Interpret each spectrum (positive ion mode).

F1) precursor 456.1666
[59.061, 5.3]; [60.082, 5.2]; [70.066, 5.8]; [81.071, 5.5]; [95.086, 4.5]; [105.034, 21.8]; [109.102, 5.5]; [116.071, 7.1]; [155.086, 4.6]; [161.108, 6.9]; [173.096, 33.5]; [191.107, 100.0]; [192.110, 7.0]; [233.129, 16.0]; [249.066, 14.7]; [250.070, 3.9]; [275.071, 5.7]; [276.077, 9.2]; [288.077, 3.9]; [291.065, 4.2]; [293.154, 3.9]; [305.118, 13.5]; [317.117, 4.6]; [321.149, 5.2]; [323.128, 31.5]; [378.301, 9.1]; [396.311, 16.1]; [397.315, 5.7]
Small ions: 161.108 C10H13N2+, 116.071 C5H10NO2+, 109.102 C8H13+. RT 33.6 min.

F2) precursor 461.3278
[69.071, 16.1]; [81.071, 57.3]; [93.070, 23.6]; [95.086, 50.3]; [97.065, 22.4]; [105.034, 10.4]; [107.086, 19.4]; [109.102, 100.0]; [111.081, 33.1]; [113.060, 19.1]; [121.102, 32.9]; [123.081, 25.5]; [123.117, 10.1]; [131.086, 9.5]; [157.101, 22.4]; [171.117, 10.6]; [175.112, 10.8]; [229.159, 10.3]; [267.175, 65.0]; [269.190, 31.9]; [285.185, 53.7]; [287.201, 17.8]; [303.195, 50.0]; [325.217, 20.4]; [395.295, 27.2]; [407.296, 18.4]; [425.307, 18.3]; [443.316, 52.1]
Small ions: 171.117 C13H15+, 157.101 C12H13+, 131.086 C10H11+, 123.117 C9H15+, 123.081 C8H11O+, 121.102 C9H13+, 113.060 C6H9O2+, 111.081 C7H11O+, 109.102 C8H13+, 107.086 C8H11+, 97.065 C6H9O+, 95.086 C7H11+, 93.070 C7H9+. RT 33.7 min.

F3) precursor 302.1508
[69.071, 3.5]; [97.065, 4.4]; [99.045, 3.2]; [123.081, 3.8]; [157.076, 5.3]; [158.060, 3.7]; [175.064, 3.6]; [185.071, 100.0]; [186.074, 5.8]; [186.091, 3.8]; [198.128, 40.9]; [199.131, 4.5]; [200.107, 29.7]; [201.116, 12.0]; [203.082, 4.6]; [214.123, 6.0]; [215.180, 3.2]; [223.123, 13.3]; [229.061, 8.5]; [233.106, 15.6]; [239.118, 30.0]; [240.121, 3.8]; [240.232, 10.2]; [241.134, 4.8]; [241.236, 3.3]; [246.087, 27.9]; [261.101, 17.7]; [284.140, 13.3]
Small ions: 157.076 C10H9N2+. RT 33.7 min.

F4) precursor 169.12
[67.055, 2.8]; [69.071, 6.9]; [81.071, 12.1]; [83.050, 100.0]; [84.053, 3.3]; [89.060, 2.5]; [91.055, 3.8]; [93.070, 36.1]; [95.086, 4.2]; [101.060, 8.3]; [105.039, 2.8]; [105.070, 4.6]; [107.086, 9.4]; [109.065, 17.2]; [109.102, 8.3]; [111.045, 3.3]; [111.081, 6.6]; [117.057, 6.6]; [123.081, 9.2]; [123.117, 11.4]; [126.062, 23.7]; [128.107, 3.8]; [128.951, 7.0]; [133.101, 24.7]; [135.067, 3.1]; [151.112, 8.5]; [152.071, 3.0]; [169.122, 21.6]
Small ions: 123.081 C8H11O+, 111.081 C7H11O+, 109.065 C7H9O+, 93.070 C7H9+. RT 33.7 min.

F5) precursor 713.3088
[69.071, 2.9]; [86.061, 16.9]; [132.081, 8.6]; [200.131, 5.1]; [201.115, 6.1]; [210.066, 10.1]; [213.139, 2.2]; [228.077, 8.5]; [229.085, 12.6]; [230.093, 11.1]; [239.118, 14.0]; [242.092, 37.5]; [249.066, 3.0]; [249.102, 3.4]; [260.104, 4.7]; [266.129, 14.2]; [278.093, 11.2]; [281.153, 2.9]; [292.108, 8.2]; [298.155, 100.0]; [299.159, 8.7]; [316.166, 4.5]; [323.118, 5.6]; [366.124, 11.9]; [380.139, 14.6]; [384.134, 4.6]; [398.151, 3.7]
Small ions: 132.081 C9H10N+, 86.061 C4H8NO+. RT 33.7 min.

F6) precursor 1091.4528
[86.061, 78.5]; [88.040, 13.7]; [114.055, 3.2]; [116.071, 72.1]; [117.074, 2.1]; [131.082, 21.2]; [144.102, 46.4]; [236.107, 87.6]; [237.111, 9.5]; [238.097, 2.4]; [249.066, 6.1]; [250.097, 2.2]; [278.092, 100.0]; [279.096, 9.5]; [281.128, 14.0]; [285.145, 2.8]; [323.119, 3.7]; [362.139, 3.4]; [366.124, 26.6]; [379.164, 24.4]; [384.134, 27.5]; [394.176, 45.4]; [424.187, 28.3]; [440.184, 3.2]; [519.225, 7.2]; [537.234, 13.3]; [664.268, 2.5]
Small ions: 144.102 C7H14NO2+, 131.082 C5H11N2O2+, 116.071 C5H10NO2+, 88.040 C3H6NO2+, 86.061 C4H8NO+. RT 33.7 min.

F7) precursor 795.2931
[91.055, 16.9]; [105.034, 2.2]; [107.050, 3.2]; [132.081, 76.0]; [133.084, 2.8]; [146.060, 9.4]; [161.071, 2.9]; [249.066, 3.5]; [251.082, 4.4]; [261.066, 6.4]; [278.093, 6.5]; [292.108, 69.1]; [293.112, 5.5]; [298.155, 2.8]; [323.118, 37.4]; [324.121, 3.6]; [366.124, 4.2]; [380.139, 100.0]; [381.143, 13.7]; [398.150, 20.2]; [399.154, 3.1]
Small ions: 132.081 C9H10N+, 91.055 C7H7+. Commonly read as 91.055 (benzyl or tropylium), though other structures fit. RT 33.7 min.

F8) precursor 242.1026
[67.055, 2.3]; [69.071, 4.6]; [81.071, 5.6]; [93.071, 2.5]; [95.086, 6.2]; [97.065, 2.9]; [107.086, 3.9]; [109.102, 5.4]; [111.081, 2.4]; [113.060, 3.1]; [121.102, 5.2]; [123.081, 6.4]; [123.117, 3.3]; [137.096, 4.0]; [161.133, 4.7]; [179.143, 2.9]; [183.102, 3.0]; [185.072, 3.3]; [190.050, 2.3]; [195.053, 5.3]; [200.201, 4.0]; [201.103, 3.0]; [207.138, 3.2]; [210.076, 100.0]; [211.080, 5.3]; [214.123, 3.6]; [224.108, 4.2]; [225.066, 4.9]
Small ions: 123.081 C8H11O+, 109.102 C8H13+, 95.086 C7H11+. RT 33.7 min.

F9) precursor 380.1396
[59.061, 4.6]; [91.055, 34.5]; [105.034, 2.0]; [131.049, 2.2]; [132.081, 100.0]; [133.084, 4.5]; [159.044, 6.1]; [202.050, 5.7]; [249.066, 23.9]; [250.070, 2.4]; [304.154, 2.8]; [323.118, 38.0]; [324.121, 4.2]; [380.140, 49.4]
Small ions: 132.081 C9H10N+, 91.055 C7H7+. Commonly read as 91.055 (benzyl or tropylium), though other structures fit. RT 33.7 min.

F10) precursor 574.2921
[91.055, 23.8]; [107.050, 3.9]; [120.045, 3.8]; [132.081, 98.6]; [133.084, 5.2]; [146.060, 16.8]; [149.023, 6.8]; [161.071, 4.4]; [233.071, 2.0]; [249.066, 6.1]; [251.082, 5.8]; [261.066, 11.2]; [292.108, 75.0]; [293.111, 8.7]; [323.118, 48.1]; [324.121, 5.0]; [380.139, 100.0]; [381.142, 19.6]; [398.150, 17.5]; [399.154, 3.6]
Small ions: 149.023 C8H5O3+, 132.081 C9H10N+, 91.055 C7H7+. Commonly read as 91.055 (benzyl or tropylium), though other structures fit. RT 33.7 min.

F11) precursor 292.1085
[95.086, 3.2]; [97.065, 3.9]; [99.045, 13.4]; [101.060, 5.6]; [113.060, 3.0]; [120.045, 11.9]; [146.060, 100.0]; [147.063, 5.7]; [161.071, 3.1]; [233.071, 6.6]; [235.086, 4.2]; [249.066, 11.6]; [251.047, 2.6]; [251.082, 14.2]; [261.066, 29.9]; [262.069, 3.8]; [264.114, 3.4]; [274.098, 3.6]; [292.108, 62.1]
Small ions: 101.060 C5H9O2+, 99.045 C5H7O2+. RT 33.7 min.

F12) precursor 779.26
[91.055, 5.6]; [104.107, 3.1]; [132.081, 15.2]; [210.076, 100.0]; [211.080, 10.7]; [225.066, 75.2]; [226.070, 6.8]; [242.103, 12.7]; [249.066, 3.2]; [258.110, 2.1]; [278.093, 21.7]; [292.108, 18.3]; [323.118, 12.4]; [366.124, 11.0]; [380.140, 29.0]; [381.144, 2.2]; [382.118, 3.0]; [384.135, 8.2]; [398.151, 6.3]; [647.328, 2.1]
Small ions: 132.081 C9H10N+, 91.055 C7H7+. RT 33.7 min.

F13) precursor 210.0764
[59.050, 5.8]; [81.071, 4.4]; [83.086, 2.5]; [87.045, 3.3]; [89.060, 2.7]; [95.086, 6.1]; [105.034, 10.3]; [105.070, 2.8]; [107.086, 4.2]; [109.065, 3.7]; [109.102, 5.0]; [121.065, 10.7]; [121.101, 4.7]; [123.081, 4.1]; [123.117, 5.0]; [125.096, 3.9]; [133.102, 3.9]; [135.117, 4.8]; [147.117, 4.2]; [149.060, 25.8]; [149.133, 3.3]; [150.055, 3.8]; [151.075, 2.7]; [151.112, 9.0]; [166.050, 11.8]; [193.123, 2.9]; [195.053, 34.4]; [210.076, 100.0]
Small ions: 123.081 C8H11O+, 121.065 C8H9O+, 109.065 C7H9O+, 107.086 C8H11+, 105.070 C8H9+, 95.086 C7H11+, 89.060 C4H9O2+, 83.086 C6H11+. RT 33.7 min.

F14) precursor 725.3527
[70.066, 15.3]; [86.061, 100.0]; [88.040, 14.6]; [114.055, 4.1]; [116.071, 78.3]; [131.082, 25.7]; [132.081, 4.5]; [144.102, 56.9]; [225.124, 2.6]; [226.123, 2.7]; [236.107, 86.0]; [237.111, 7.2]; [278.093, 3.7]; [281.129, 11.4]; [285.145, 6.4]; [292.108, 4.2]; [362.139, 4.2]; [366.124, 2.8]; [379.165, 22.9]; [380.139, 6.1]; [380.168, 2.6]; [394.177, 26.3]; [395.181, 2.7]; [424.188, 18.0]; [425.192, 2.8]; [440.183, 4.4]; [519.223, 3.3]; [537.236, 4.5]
Small ions: 144.102 C7H14NO2+, 131.082 C5H11N2O2+, 116.071 C5H10NO2+. RT 33.8 min.

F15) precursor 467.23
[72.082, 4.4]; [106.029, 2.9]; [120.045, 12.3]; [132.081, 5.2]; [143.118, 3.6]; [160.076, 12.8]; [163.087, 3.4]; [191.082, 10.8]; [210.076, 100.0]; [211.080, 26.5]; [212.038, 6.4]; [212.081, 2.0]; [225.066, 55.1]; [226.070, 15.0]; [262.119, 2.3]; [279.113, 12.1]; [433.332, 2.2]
Small ions: 160.076 C10H10NO+, 132.081 C9H10N+. RT 33.8 min.

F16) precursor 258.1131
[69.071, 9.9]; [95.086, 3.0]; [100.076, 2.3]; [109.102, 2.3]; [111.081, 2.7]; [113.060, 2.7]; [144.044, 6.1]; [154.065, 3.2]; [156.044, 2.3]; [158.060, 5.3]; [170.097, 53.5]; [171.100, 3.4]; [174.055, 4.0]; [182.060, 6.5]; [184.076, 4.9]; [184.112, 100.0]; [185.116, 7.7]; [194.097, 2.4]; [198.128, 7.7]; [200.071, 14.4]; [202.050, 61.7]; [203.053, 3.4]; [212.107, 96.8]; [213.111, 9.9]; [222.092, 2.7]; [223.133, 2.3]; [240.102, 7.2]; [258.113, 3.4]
Small ions: 170.097 C12H12N+, 144.044 C9H6NO+. RT 33.8 min.

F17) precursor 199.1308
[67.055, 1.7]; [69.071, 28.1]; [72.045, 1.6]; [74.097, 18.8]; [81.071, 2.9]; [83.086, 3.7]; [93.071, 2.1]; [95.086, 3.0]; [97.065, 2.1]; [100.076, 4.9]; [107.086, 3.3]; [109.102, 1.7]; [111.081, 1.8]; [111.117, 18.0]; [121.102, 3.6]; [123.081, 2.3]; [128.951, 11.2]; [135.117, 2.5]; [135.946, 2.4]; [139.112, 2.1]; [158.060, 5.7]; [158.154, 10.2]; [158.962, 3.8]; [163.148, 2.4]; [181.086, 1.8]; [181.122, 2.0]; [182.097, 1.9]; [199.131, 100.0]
Small ions: 123.081 C8H11O+. RT 33.8 min.

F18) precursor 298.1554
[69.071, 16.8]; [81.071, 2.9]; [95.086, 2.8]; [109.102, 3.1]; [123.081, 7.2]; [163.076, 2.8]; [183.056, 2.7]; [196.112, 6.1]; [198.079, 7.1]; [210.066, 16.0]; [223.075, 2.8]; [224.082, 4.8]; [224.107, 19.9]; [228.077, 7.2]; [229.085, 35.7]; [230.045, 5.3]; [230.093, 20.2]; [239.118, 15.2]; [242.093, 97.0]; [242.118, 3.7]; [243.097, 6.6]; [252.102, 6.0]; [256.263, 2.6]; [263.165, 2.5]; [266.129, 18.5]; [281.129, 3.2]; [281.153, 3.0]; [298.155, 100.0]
Probably not a sample metabolite as such: calcium adduct ion, CaC11H27N2O3Na+. (p = 0.51). RT 33.8 min.

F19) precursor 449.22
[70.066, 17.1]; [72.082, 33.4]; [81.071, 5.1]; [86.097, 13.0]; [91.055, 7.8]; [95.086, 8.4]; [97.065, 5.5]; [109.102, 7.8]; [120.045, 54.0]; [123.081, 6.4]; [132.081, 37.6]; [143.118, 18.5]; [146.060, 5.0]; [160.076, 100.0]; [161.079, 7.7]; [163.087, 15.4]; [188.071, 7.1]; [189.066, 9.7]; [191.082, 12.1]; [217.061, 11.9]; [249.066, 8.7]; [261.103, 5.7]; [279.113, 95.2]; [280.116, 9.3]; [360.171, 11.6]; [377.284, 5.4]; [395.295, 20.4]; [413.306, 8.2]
Small ions: 143.118 C7H15N2O+, 132.081 C9H10N+, 123.081 C8H11O+, 109.102 C8H13+, 97.065 C6H9O+, 95.086 C7H11+, 91.055 C7H7+. RT 33.8 min.

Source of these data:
Organism or sample type: Aspergillus terreus
Mass spectrometer: Q Exactive
Project: FAC-MS A terreus
Tags: FAC-MS
Accession: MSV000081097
